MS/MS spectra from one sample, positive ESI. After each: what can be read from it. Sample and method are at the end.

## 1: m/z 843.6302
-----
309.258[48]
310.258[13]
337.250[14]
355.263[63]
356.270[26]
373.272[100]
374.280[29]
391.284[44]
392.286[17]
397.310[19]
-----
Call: No confident match or formula. tR 3.0 min.

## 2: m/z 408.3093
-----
145.101[52] C11H13+
147.117[21] C11H15+
149.132[20] C11H17+
161.132[24] C12H17+
199.148[23] C15H19+
309.258[100] C23H33+
310.261[24]
337.253[29] C24H33O+
355.263[75] C24H35O2+
356.264[20]
-----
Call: Tentatively 12-Ketolithocholic acid, CC(CCC(=O)O)C1CCC2C3CCC4CC(O)CCC4(C)C3CC(=O)C12C (C24H38O4, [M+NH4]+). Class: Steroids and steroid derivatives. tR 3.0 min.
Possible structures for C24H38O4 [M+NH4]+ (probability): 12-Ketolithocholic acid, CC(CCC(=O)O)C1CCC2C3CCC4CC(O)CCC4(C)C3CC(=O)C12C 0.54 | 7beta-Hydroxy-12-oxo-5beta-cholan-24-oic Acid, CC(CCC(=O)O)C1CCC2C3C(O)CC4CCCCC4(C)C3CC(=O)C12C 0.07 | 3a,7k-chenodeoxy-cholic-acid, CC(CCC(=O)O)C1CCC2C3C(=O)CC4CC(O)CCC4(C)C3CCC12C 0.06 | not listed 0.33

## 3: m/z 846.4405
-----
119.085[100] C9H11+
120.089[9]
129.056[10]
135.081[44] C9H11O+
147.065[4] C6H11O4+
281.138[24] C15H21O5+
282.143[5]
415.211[53] C24H31O6+
416.214[15]
437.193[25] C26H29O6+
-----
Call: Tentative composition C48H64NO12+. This ion alone may not settle the call. tR 3.1 min.

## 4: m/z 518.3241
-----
86.095[3]
104.107[8] C5H14NO+
125.000[10] C2H6O4P+
146.983[18] C4H4O4P+
184.074[100] C5H15NO4P+
185.077[9]
264.264[2]
311.259[11] C19H35O3+
457.233[7]
516.300[5]
-----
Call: Likely the lipid LPC 18:3 (C26H48NO7P, [M+H]+). tR 3.1 min.

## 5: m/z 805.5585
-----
159.116[2]
184.072[4]
355.260[3]
357.275[4]
374.274[3]
413.266[100] C24H38NaO4+
414.269[35]
415.281[22] C24H40NaO4+
416.287[5]
433.290[8]
-----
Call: Tentative composition C48H78NaO8+. This ion alone may not settle the call. tR 3.3 min.

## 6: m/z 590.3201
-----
86.097[12] C5H12N+
131.088[13]
146.982[100] C2H5NaO4P+
385.273[41]
386.280[11]
407.254[31]
408.260[12]
531.244[53]
532.253[16] C27H42NaO7P+•
590.327[13] C30H50NNaO7P+ precursor
-----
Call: Tentatively the lipid LPC 22:6 (C30H50NO7P, [M+Na]+). tR 3.4 min.

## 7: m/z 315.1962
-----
129.069[8]
145.068[10]
147.078[15]
171.079[19]
173.095[9]
187.113[100] C13H15O+
188.116[14]
199.112[24] C14H15O+
213.127[18] C15H17O+
227.142[14] C16H19O+
-----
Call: Tentatively CC(C)c1ccc2c(c1)C(=O)CC1C(C)(C(=O)O)CCCC21C or a related isomer (C20H26O3, [M+H]+). This scan alone may not settle the call. tR 3.5 min.
Possible structures for C20H26O3 [M+H]+ (probability): CC(C)c1ccc2c(c1)C(=O)CC1C(C)(C(=O)O)CCCC21C 0.42 | CC(C)c1ccc2c(c1)C(=O)CC1C(C)(OC=O)CCCC21C 0.11 | not listed 0.47

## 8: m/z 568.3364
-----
86.096[5] C5H12N+
104.106[9]
125.001[14] C2H6O4P+
146.982[27]
184.074[100] C5H15NO4P+
185.077[8]
258.109[4]
364.294[4]
385.266[5]
509.260[16]
-----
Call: Tentatively the lipid LPC 22:6 (C30H50NO7P, [M+H]+). This scan alone may not settle the call. tR 3.6 min.

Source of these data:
Species: Mus musculus
Mass spectrometer: impact
Genotype: ApoE knockout
Material: feces
Study: ApoE-Knockout Mice Hypoxia Antibiotics
Repository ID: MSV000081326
